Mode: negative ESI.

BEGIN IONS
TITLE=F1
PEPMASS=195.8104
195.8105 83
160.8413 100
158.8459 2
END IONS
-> Reads as inorganic or metal-containing ion. It comes off at 6.7 min. CE 30.

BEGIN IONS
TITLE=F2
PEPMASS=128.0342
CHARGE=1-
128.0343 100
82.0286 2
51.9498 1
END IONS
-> Composition C5H6NO3-; not identified further. Class: Carboxylic acids and derivatives. A better scan would help confirm this. It comes off at 6.7 min. CE 30.
Peak assignments: 128.0343 C5H6NO3- (precursor); 82.0286 C4H4NO- loss of CH2O2

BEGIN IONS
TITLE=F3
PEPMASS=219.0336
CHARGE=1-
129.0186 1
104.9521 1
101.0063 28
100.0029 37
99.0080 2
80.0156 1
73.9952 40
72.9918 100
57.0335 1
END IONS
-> By mass alone: 72.9918 C2HO3-. No formula scored well. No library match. It comes off at 6.7 min. CE 30.

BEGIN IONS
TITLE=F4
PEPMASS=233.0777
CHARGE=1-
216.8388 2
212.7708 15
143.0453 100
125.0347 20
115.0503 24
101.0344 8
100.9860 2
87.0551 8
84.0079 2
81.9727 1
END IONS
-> Tentatively O=CNCC(=O)NC1OC(CO)C(O)C1O (C8H14N2O6, [M-H]-). Class: Carboxylic acids and derivatives. It comes off at 6.7 min. CE 30.
Candidates for C8H14N2O6 [M-H]-, with the chance of each: 0.53 O=CNCC(=O)NC1OC(CO)C(O)C1O; 0.03 NC(=O)CN(C=O)C1OC(CO)C(O)C1O; 0.03 O=CNCC(=O)NC1OCC(O)C(O)C1O (in silico); 0.41 something else
Peak assignments: 143.0453 C5H7N2O3- loss of C3H6O3; 125.0347 C5H5N2O2- loss of C3H8O4; 115.0503 C4H7N2O2- loss of C4H6O4; 101.0344 C3H5N2O2- loss of C5H8O4; 87.0551 C3H7N2O- loss of C5H6O5

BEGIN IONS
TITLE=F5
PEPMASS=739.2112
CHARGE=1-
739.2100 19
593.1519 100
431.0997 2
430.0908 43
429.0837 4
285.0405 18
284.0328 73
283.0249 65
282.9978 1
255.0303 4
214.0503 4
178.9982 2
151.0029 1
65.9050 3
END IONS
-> Composition C33H39O19-; not identified further. It comes off at 6.8 min. CE 30.

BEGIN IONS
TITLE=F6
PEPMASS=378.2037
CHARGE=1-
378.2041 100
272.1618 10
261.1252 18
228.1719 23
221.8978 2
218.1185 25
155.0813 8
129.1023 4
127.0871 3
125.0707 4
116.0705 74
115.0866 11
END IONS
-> Ranked ion formulas (unconfirmed): C19H28N3O5- (96% of fragment height). The first would be C19H29N3O5 as [M-H]-. Assuming C19H28N3O5-: peaks explained: 272.1618 C17H22NO2-, 228.1719 C16H22N-, 218.1185 C13H16NO2-, 155.0813 C7H11N2O2-, 129.1023 C6H13N2O-, 125.0707 C6H9N2O-, 116.0705 C5H10NO2-, 115.0866 C5H11N2O-. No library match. It comes off at 6.8 min. CE 30.

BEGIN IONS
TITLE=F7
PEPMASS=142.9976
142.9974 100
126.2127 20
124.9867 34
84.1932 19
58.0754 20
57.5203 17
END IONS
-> Best ion formula, uncertain: C5H3O5-. A better scan would help confirm this. It comes off at 6.8 min. CE 30.

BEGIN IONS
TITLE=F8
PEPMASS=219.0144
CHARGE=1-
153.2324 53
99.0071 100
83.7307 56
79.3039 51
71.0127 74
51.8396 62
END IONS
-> Composition C7H7O8-; not identified further. A better scan would help confirm this. Some main peaks are unassigned, so the spectrum may be mixed. It comes off at 6.8 min. CE 30.

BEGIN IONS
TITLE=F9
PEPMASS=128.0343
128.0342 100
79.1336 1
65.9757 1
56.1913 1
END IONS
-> Best ion formula, uncertain: C5H6NO3-. A better scan would help confirm this. It comes off at 6.8 min. CE 30.

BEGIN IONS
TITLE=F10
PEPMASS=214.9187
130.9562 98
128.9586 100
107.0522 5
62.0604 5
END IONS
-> Reads as inorganic or metal-containing ion. It comes off at 6.8 min. CE 30.

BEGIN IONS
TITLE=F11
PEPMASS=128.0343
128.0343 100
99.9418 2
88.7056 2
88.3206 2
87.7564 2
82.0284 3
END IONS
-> Composition C5H6NO3-; not identified further. A better scan would help confirm this. It comes off at 6.9 min. CE 30.

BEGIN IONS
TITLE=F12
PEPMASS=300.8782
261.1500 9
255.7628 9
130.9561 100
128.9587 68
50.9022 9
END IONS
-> Reads as inorganic or metal-containing ion. It comes off at 6.9 min. CE 30.

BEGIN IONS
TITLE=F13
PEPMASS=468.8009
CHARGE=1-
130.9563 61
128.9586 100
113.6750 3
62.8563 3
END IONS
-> Reads as inorganic or metal-containing ion. A better scan would help confirm this. It comes off at 6.9 min. CE 30.

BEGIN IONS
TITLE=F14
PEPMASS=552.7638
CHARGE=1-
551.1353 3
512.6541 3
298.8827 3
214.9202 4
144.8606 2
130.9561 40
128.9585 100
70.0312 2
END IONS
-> Reads as inorganic or metal-containing ion. It comes off at 6.9 min. CE 30.

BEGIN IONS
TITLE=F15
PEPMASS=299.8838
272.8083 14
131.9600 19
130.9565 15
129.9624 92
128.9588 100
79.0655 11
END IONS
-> Reads as inorganic or metal-containing ion. It comes off at 6.9 min. CE 30.

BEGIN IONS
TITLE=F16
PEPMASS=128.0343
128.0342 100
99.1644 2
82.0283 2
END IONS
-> Best ion formula, uncertain: C5H6NO3-. A better scan would help confirm this. It comes off at 6.9 min. CE 30.
Peak assignments: 128.0342 C5H6NO3- (precursor); 82.0283 C4H4NO- loss of CH2O2

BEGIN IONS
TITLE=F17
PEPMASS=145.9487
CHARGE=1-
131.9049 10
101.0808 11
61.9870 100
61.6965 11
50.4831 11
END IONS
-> Reads as inorganic or metal-containing ion. A better scan would help confirm this. It comes off at 7.0 min. CE 30.

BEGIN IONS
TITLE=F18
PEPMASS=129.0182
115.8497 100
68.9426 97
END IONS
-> Composition C5H5O4-; not identified further. A better scan would help confirm this. Some main peaks are unassigned, so the spectrum may be mixed. The spectrum may be mixed. It comes off at 7.0 min. CE 30.

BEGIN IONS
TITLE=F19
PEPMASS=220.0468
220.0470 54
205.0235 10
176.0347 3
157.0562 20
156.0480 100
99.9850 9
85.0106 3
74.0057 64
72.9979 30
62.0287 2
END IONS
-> Best ion formula, uncertain: C8H14NO2S2-. It comes off at 7.0 min. CE 30.
Peak assignments: 220.0470 C8H14NO2S2- (precursor); 156.0480 C7H10NOS- loss of CH4OS; 99.9850 C3H2NOS- loss of C5H12OS; 74.0057 C2H4NS- loss of C6H10O2S

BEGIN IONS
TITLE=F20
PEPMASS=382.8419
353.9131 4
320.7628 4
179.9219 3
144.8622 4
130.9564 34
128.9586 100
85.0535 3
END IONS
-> Reads as inorganic or metal-containing ion. It comes off at 7.0 min. CE 30.

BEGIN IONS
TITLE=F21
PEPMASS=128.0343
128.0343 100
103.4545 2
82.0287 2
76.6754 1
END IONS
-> Best ion formula, uncertain: C5H6NO3-. A better scan would help confirm this. It comes off at 7.0 min. CE 30.

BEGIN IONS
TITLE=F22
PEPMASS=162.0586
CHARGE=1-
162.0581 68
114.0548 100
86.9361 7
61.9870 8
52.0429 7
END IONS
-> Likely formula C6H11NO4 ([M-H]-, ion C6H10NO4-). The selected precursor is its M+2 isotope peak. It comes off at 7.0 min. CE 30.

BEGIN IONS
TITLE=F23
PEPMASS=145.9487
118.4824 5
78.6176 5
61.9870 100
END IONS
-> Reads as inorganic or metal-containing ion. A better scan would help confirm this. It comes off at 7.0 min. CE 30.

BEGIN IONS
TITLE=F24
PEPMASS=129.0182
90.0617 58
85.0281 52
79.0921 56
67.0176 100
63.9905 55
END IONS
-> Composition C5H5O4-; not identified further. A better scan would help confirm this. The spectrum may be mixed. It comes off at 7.0 min. CE 30.

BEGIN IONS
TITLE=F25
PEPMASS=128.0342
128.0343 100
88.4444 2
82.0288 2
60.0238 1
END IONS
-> Best ion formula, uncertain: C5H6NO3-. A better scan would help confirm this. It comes off at 7.0 min. CE 30.

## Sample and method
Source: Arabidopsis thaliana
Instrument: Thermo Q Exactive HF hybrid Orbitrap
Method: HILIC amide, negative mode
Material: plant tissue
Study: Arabidopsis Nit1 knockout metabolomics
Accession: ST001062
